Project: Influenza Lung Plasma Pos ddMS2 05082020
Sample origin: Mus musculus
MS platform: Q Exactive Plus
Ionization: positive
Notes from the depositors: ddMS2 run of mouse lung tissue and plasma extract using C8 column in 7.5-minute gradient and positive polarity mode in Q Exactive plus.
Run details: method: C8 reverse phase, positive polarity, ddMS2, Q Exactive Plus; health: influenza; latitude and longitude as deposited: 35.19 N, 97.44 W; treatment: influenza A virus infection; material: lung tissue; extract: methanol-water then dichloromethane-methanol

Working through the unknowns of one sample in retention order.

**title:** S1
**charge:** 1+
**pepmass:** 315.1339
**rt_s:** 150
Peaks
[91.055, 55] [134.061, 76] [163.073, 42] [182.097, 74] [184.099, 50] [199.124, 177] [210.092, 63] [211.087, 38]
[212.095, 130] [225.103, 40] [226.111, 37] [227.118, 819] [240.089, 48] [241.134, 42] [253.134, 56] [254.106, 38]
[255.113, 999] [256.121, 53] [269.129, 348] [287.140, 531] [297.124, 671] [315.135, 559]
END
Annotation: Tentatively C=CC1=C(C)C(=O)NC1=Cc1[nH]c(C=O)c(CCC(=O)O)c1C or a related isomer (C17H18N2O4, [M+H]+). Likely class: Tetrapyrroles and derivatives. Confidence 0.52.
Possible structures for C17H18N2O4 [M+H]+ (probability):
0.41 C=CC1=C(C)C(=O)NC1=Cc1[nH]c(C=O)c(CCC(=O)O)c1C
0.23 C=CC1=C(C)C(=Cc2[nH]c(C=O)c(CCC(=O)O)c2C)NC1=O
0.36 not listed
Peaks:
m/z 91.055 C7H7+
m/z 134.061 C8H8NO+ (C9H11NO3 lost)
m/z 163.073 C5H11N2O4+ (C12H8 lost)
m/z 182.097 C13H12N+ (C4H7NO4 lost)
m/z 199.124 C13H15N2+ (C4H4O4 lost)
m/z 210.092 C14H12NO+ (C3H7NO3 lost)
m/z 227.118 C14H15N2O+ (C3H4O3 lost)
m/z 241.134 C15H17N2O+ (C2H2O3 lost)
m/z 253.134 C16H17N2O+ (CH2O3 lost)
m/z 255.113 C15H15N2O2+ (C2H4O2 lost)
m/z 269.129 C16H17N2O2+ (CH2O2 lost)
m/z 287.140 C16H19N2O3+ (CO lost)
m/z 297.124 C17H17N2O3+ (H2O lost)
m/z 315.135 C17H19N2O4+ precursor

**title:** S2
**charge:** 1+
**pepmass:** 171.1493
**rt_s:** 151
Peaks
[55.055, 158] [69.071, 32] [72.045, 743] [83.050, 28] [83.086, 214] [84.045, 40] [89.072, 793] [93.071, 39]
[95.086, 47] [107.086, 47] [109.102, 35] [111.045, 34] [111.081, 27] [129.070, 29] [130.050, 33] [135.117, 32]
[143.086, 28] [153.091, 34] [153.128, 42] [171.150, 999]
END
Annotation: C9H19N2O+; most likely C9H18N2O as [M+H]+. No structure assigned. Confidence 0.89.
Possible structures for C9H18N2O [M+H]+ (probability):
0.39 3-Cyclohexyl-1,1-dimethylurea, CN(C)C(=O)NC1CCCCC1
0.61 not listed
Peaks:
m/z 55.055 C4H7+ (C5H12N2O lost)
m/z 69.071 C5H9+ (C4H10N2O lost)
m/z 72.045 C3H6NO+ (C6H13N lost)
m/z 83.086 C6H11+ (C3H8N2O lost)
m/z 84.045 C4H6NO+ (C5H13N lost)
m/z 89.072 C3H9N2O+ (C6H10 lost)
m/z 93.071 C7H9+ (C2H10N2O lost)
m/z 95.086 C7H11+ (C2H8N2O lost)
m/z 107.086 C8H11+ (CH8N2O lost)
m/z 109.102 C8H13+ (CH6N2O lost)
m/z 171.150 C9H19N2O+ precursor

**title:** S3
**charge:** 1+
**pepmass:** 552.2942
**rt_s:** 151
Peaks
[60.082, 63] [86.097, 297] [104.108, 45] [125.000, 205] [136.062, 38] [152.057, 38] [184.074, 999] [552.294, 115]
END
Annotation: Low-mass fragments fit 86.097 C5H12N+, 60.082 C3H10N+.

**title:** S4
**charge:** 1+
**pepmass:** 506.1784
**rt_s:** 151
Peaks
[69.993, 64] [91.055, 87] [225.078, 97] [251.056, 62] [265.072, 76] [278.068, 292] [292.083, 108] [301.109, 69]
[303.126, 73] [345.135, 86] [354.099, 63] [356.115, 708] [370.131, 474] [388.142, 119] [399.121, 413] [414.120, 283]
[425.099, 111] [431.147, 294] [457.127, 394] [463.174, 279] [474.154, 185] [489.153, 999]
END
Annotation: Candidate ion formulas, none certain: C23H28N3O10+, score 0.28; C24H32N3O5S2+, score 0.23; C26H29NNaO8+, score 0.17. Mass differences fit CH4O to 474.154. Low-mass fragments fit 91.055 C7H7+.

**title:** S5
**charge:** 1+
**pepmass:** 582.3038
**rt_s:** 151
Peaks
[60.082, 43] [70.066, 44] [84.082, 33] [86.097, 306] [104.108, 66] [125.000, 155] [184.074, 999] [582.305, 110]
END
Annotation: Candidate ion formulas, none certain: C31H45NNaO8+, score 0.10. Low-mass fragments fit 104.108 C5H14NO+, 86.097 C5H12N+.

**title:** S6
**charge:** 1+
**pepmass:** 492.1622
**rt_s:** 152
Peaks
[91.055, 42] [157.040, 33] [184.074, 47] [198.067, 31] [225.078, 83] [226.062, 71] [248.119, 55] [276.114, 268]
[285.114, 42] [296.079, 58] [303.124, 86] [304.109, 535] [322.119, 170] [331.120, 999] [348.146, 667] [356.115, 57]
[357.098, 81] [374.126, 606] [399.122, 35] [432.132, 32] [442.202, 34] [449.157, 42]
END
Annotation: Candidate ion formulas, none certain: C25H27NNaO8+, score 0.23.

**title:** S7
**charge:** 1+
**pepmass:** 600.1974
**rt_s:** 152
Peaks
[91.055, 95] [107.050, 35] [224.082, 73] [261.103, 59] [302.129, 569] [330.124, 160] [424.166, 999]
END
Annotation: Tentatively O=C(O)C1OC(Oc2c(Cc3ccc(O)cc3)nc3c(Cc4ccccc4)nc(-c4ccc(O)cc4)cn23)C(O)C(O)C1O or a related isomer (C32H29N3O9, [M+H]+). Confidence 0.51.
Possible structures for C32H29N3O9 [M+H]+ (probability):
0.39 O=C(O)C1OC(Oc2c(Cc3ccc(O)cc3)nc3c(Cc4ccccc4)nc(-c4ccc(O)cc4)cn23)C(O)C(O)C1O
0.61 not listed
Peaks:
m/z 91.055 C7H7+
m/z 224.082 C13H10N3O+
m/z 261.103 C17H13N2O+
m/z 302.129 C19H16N3O+
m/z 330.124 C17H18N2O5+•
m/z 424.166 C26H22N3O3+ (C6H8O6 lost)

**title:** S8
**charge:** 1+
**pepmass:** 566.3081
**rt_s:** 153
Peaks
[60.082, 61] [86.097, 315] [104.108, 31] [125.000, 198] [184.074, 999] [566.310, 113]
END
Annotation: Tentative composition C24H50NNaO10P+. This ion alone may not settle the call. Confidence 0.74.
Peaks:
m/z 60.082 C3H10N+
m/z 86.097 C5H12N+
m/z 566.310 C24H50NNaO10P+ precursor

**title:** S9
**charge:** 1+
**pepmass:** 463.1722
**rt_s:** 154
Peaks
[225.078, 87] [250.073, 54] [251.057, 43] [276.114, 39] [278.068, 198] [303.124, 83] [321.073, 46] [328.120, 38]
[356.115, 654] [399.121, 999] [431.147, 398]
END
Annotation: Mass differences fit CH4O to 431.147.

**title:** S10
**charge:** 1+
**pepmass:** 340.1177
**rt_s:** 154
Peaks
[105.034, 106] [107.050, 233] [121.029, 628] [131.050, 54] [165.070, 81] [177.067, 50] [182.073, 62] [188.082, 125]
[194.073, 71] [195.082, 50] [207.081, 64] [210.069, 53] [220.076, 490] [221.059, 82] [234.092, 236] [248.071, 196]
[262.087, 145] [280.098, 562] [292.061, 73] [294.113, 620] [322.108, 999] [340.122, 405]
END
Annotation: C19H18NO5+; most likely C19H17NO5 as [M+H]+. No structure assigned. Confidence 0.75.
Peaks:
m/z 105.034 C7H5O+
m/z 107.050 C7H7O+
m/z 121.029 C7H5O2+
m/z 131.050 C9H7O+
m/z 165.070 C13H9+ (C6H9NO5 lost)
m/z 195.082 C14H11O+ (C5H7NO4 lost)
m/z 207.081 C15H11O+ (C4H7NO4 lost)
m/z 220.076 C15H10NO+ (C4H8O4 lost)
m/z 234.092 C16H12NO+ (C3H6O4 lost)
m/z 248.071 C16H10NO2+ (C3H8O3 lost)
m/z 262.087 C17H12NO2+ (C2H6O3 lost)
m/z 280.098 C17H14NO3+ (C2H4O2 lost)
m/z 292.061 C17H10NO4+ (C2H8O lost)
m/z 294.113 C18H16NO3+ (CH2O2 lost)
m/z 322.108 C19H16NO4+ (H2O lost)
m/z 340.122 C19H18NO5+ precursor

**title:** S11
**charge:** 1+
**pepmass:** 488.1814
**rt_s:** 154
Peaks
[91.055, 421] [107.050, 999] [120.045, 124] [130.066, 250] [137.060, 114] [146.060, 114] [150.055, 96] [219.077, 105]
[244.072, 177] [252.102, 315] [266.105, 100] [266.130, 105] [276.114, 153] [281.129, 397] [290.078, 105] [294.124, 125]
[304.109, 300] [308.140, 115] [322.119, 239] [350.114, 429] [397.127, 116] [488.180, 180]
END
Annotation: C27H26N3O6+; most likely C27H25N3O6 as [M+H]+. No structure assigned. Confidence 0.72.
Peaks:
m/z 91.055 C7H7+
m/z 107.050 C7H7O+
m/z 120.045 C7H6NO+
m/z 130.066 C9H8N+
m/z 137.060 C8H9O2+
m/z 146.060 C9H8NO+
m/z 150.055 C8H8NO2+
m/z 219.077 C11H11N2O3+
m/z 244.072 C12H10N3O3+
m/z 252.102 C16H14NO2+
m/z 266.105 C13H16NO5+
m/z 266.130 C16H16N3O+
m/z 276.114 C17H14N3O+
m/z 281.129 C17H17N2O2+
m/z 290.078 C13H12N3O5+ (C14H14O lost)
m/z 294.124 C14H18N2O5+•
m/z 304.109 C18H14N3O2+ (C9H12O4 lost)
m/z 308.140 C18H18N3O2+ (C9H8O4 lost)
m/z 322.119 C18H16N3O3+ (C9H10O3 lost)
m/z 350.114 C19H16N3O4+ (C8H10O2 lost)
m/z 397.127 C20H19N3O6+•
m/z 488.180 C27H26N3O6+ precursor

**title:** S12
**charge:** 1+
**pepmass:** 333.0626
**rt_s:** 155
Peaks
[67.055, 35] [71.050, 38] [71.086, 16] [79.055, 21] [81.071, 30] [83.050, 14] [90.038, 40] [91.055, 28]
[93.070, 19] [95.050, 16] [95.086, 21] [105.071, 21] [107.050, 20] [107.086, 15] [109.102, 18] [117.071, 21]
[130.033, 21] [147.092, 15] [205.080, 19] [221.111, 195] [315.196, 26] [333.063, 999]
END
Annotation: Low-mass fragments fit 147.092 C9H11N2+, 117.071 C9H9+, 109.102 C8H13+, 107.086 C8H11+, 107.050 C7H7O+, 105.071 C8H9+, 95.086 C7H11+, 95.050 C6H7O+, 93.070 C7H9+, 91.055 C7H7+, 83.050 C5H7O+, 81.071 C6H9+, 79.055 C6H7+, 71.086 C5H11+, 71.050 C4H7O+, 67.055 C5H7+.

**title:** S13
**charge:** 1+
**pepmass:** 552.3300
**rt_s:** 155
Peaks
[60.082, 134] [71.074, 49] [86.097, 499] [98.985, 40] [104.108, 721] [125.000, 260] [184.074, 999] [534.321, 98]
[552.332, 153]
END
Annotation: Tentatively the lipid LPC 18:2;O2 (C26H50NO9P, [M+H]+). Confidence 0.90.
Peaks:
m/z 60.082 C3H10N+
m/z 86.097 C5H12N+
m/z 104.108 C5H14NO+
m/z 125.000 C2H6O4P+
m/z 184.074 C5H15NO4P+
m/z 534.321 C26H49NO8P+ (H2O lost)
m/z 552.332 C26H51NO9P+ precursor

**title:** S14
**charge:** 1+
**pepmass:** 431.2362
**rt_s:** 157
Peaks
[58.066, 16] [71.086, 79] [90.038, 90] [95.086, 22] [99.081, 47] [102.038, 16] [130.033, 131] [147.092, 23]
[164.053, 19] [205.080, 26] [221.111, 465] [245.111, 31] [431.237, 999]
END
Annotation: Candidate ion formulas, none certain: C24H35N2O3S+, score 0.65. If right, neutral C24H34N2O3S, [M+H]+. Under C24H35N2O3S+: fragment formulas: 245.111 C14H17N2S+, 221.111 C12H17N2S+, 205.080 C11H13N2S+, 164.053 C9H10NS+, 147.092 C9H11N2+, 130.033 C5H8NOS+, 99.081 C6H11O+, 95.086 C7H11+, 90.038 C3H8NS+, 71.086 C5H11+.

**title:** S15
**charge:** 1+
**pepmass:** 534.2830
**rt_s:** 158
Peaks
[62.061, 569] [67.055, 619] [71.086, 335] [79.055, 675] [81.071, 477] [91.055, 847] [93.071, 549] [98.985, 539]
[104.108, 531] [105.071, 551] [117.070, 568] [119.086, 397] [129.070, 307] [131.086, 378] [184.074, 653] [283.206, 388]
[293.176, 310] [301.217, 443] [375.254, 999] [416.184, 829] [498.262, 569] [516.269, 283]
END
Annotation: Tentative composition C25H45NO9P+. Confidence 0.52.
Peaks:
m/z 62.061 C2H8NO+
m/z 67.055 C5H7+
m/z 71.086 C5H11+
m/z 79.055 C6H7+
m/z 81.071 C6H9+
m/z 91.055 C7H7+
m/z 93.071 C7H9+
m/z 98.985 H4O4P+
m/z 104.108 C5H14NO+
m/z 105.071 C8H9+
m/z 117.070 C9H9+
m/z 119.086 C9H11+
m/z 129.070 C10H9+
m/z 131.086 C10H11+
m/z 184.074 C5H15NO4P+
m/z 293.176 C17H25O4+
m/z 301.217 C20H29O2+
m/z 375.254 C23H35O4+ (C2H10NO5P lost)
m/z 416.184 C19H31NO7P+ (C6H14O2 lost)
m/z 498.262 C25H41NO7P+ (2 H2O lost)

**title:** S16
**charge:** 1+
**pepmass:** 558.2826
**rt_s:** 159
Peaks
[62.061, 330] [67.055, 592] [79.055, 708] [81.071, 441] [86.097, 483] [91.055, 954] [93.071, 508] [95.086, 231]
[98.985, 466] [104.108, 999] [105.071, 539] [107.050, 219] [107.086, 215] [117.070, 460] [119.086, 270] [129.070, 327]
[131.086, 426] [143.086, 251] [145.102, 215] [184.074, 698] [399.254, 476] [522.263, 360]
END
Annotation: Candidate ion formulas, none certain: C27H45NO9P+, score 0.79. If right, neutral C27H44NO9P, [M+H]+. Under C27H45NO9P+: fragments: 522.263 C27H41NO7P+, 184.074 C5H15NO4P+, 145.102 C11H13+, 143.086 C11H11+, 131.086 C10H11+, 129.070 C10H9+, 119.086 C9H11+, 117.070 C9H9+, 107.086 C8H11+, 107.050 C7H7O+, 105.071 C8H9+, 104.108 C5H14NO+, 98.985 H4O4P+, 95.086 C7H11+, 93.071 C7H9+, 91.055 C7H7+, 86.097 C5H12N+, 81.071 C6H9+, 79.055 C6H7+, 67.055 C5H7+, 62.061 C2H8NO+. Mass differences fit 2 H2O to 522.263.

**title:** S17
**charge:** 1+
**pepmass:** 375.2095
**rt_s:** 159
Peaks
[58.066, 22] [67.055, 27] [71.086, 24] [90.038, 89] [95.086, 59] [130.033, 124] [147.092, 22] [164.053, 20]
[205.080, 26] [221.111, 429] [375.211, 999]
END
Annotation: Candidate ion formulas, none certain: C21H31N2O2S+, score 0.82. If right, neutral C21H30N2O2S, [M+H]+. Under C21H31N2O2S+: peaks explained: 221.111 C12H17N2S+, 205.080 C11H13N2S+, 164.053 C9H10NS+, 147.092 C9H11N2+, 130.033 C5H8NOS+, 95.086 C7H11+, 90.038 C3H8NS+, 71.086 C5H11+, 67.055 C5H7+, 58.066 C3H8N+.

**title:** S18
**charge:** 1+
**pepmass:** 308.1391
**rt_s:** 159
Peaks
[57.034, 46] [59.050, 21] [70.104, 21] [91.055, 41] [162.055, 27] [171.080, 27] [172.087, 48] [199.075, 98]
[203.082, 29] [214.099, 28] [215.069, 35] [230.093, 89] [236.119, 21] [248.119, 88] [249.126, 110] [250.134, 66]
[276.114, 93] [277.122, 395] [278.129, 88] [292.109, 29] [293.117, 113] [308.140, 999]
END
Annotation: C18H18N3O2+; most likely C18H17N3O2 as [M+H]+. No structure assigned. Likely class: Phenols. A better scan would help confirm this. Confidence 0.89.
Possible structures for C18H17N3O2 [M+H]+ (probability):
0.16 COc1cc(-c2cnc(N)c(Cc3ccccc3)n2)ccc1O (in silico)
0.84 not listed
Peaks:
m/z 57.034 C3H5O+
m/z 59.050 C3H7O+
m/z 91.055 C7H7+
m/z 162.055 C9H8NO2+ (C9H10N2 lost)
m/z 172.087 C10H10N3+ (C8H8O2 lost)
m/z 199.075 C11H9N3O+•
m/z 203.082 C11H11N2O2+ (C7H7N lost)
m/z 214.099 C12H12N3O+ (C6H6O lost)
m/z 230.093 C12H12N3O2+ (C6H6 lost)
m/z 236.119 C15H14N3+ (C3H4O2 lost)
m/z 248.119 C16H14N3+ (C2H4O2 lost)
m/z 276.114 C17H14N3O+ (CH4O lost)
m/z 277.122 C17H15N3O+•
m/z 278.129 C17H16N3O+ (CH2O lost)
m/z 292.109 C17H14N3O2+ (CH4 lost)
m/z 293.117 C17H15N3O2+•
m/z 308.140 C18H18N3O2+ precursor

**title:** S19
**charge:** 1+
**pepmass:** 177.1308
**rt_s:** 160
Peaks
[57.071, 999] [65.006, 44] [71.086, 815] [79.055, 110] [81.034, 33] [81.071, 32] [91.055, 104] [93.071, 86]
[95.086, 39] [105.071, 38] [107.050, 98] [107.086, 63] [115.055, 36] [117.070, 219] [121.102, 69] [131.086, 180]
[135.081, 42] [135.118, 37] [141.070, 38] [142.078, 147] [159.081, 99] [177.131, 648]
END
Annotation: C9H21OS+; most likely C9H20OS as [M+H]+. No structure assigned. Confidence 0.90.
Peaks:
m/z 57.071 C4H9+ (C5H12OS lost)
m/z 65.006 CH5OS+ (C8H16 lost)
m/z 71.086 C5H11+ (C4H10OS lost)
m/z 177.131 C9H21OS+ precursor

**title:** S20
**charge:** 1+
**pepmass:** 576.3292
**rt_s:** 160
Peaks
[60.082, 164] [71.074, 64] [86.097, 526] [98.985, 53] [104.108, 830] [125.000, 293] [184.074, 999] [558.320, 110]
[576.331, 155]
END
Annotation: C28H51NO9P+; most likely C28H50NO9P as [M+H]+. No structure assigned. Confidence 0.98.
Peaks:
m/z 60.082 C3H10N+
m/z 86.097 C5H12N+
m/z 98.985 H4O4P+
m/z 104.108 C5H14NO+
m/z 125.000 C2H6O4P+
m/z 184.074 C5H15NO4P+
m/z 558.320 C28H49NO8P+ (H2O lost)
m/z 576.331 C28H51NO9P+ precursor

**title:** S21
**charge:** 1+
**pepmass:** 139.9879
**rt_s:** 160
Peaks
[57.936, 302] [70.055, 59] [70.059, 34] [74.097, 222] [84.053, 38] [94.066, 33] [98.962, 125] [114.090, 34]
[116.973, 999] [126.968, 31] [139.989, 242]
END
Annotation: Likely inorganic or metal-containing ion. Confidence 0.80.

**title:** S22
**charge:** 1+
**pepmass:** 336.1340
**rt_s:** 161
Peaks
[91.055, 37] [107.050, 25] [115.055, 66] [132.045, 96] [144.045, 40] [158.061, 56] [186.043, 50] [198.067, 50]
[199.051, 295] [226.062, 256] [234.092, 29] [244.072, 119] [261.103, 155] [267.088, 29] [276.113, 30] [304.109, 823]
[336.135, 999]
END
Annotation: Tentative composition C19H18N3O3+. Confidence 0.65.
Peaks:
m/z 91.055 C7H7+
m/z 115.055 C9H7+
m/z 132.045 C8H6NO+
m/z 144.045 C9H6NO+ (C10H12N2O2 lost)
m/z 158.061 C10H8NO+ (C9H10N2O2 lost)
m/z 198.067 C11H8N3O+ (C8H10O2 lost)
m/z 199.051 C11H7N2O2+ (C8H11NO lost)
m/z 226.062 C12H8N3O2+ (C7H10O lost)
m/z 244.072 C12H10N3O3+ (C7H8 lost)
m/z 261.103 C17H13N2O+ (C2H5NO2 lost)
m/z 304.109 C18H14N3O2+ (CH4O lost)
m/z 336.135 C19H18N3O3+ precursor
